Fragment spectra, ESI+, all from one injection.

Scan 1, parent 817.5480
184.073 17% "C7H10N3O3+"; 217.158 11% "C15H21O+"; 219.174 50% "C15H23O+"; 346.176 11% "C18H24N3O4+";
564.343 44% "C33H46N3O5+"; 632.336 19% "C36H46N3O7+"; 688.395 22% "C40H54N3O7+"; 736.529 23% "C44H70N3O6+";
744.455 9% "C44H62N3O7+"; 778.541 100% "C46H72N3O7+"; 782.510 23% "C48H68N3O6+"; 817.545 92% "C48H73N4O7+ (precursor)"
-> Tentative composition C48H73N4O7+. Likely class: Benzene and substituted derivatives. A better scan would help confirm this. Estimated probability 0.72. It comes off at 318 s.

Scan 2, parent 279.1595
121.029 7% "C7H5O2+"; 149.024 100% "C8H5O3+"; 205.087 17% "C12H13O3+"; 279.161 11% "C16H23O4+ (precursor)"
-> Tentatively Dibutyl phthalate, CCCCOC(=O)c1ccccc1C(=O)OCCCC or a related isomer (C16H22O4, [M+H]+). Likely class: Benzene and substituted derivatives. Estimated probability 0.52. It comes off at 315 s.
Possible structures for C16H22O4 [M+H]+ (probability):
  Octyl hydrogen phthalate, CCCCCCCCOC(=O)c1ccccc1C(=O)O 0.30
  Dibutyl phthalate, CCCCOC(=O)c1ccccc1C(=O)OCCCC 0.14
  Diisobutyl phthalate, CC(C)COC(=O)c1ccccc1C(=O)OCC(C)C 0.05
  Butyl isobutyl phthalate, CCCCOC(=O)c1ccccc1C(=O)OCC(C)C 0.04
  something else 0.47

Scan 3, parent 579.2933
149.023 4% "C8H5O3+"; 301.143 64%; 391.285 16%; 393.301 4%;
413.266 100%; 413.397 3%; 418.168 4%; 478.391 26%;
579.288 6% "C32H44NaO8+ (precursor)"
-> Tentative composition C32H44NaO8+. Likely class: Benzene and substituted derivatives. Estimated probability 0.89. It comes off at 316 s.

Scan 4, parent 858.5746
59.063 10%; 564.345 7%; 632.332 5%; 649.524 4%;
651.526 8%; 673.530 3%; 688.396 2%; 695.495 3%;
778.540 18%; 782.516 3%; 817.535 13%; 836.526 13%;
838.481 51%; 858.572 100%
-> Tentative composition C50H76N5O7+. This ion alone may not settle the call. It comes off at 318 s.

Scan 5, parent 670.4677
119.086 21% "C9H11+"; 385.295 3%; 519.367 5% "C31H51O6+"; 533.355 3%;
621.349 44%; 653.442 100% "C40H61O7+"; 670.470 52% "C40H64NO7+ (precursor)"
-> Likely formula C40H60O7 ([M+NH4]+, ion C40H64NO7+). A better scan would help confirm this. Estimated probability 0.74. It comes off at 320 s.
Possible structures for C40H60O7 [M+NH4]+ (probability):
  CCCCCCCCCCCCCCCCCC(=O)OCC(O)C1OC(c2ccc(C)cc2)OC2COC(c3ccc(C)cc3)OC21 0.30
  something else 0.70

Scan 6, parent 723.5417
301.141 14%; 313.274 12%; 413.266 17%; 478.392 6%;
540.476 9%; 599.504 100%; 664.466 14% "C36H68NNaO6P+"; 723.541 84% "C39H77N2NaO6P+ (precursor)"
-> Likely the lipid SM 34:2;O2 (C39H77N2O6P, [M+Na]+). Estimated probability 0.77. It comes off at 316 s.

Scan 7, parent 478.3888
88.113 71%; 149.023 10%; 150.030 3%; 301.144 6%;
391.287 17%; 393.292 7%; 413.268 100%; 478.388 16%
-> Tentative composition C29H52NO4+. A better scan would help confirm this. It comes off at 316 s.

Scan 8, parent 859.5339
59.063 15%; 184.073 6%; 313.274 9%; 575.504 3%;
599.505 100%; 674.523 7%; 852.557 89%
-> Likely formula C45H79O13P ([M+H]+, ion C45H80O13P+). It comes off at 313 s.

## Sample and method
Run type: pooled QC
Title: Metabolomics Workbench ST000682 - GNPS - Retinal tissue knockout to study efflux of cholesterol (AGCA1/G1 double KO - TY and LysM cre) - part II
Tags: Metabolomics Workbench, ST000682, MS analysis
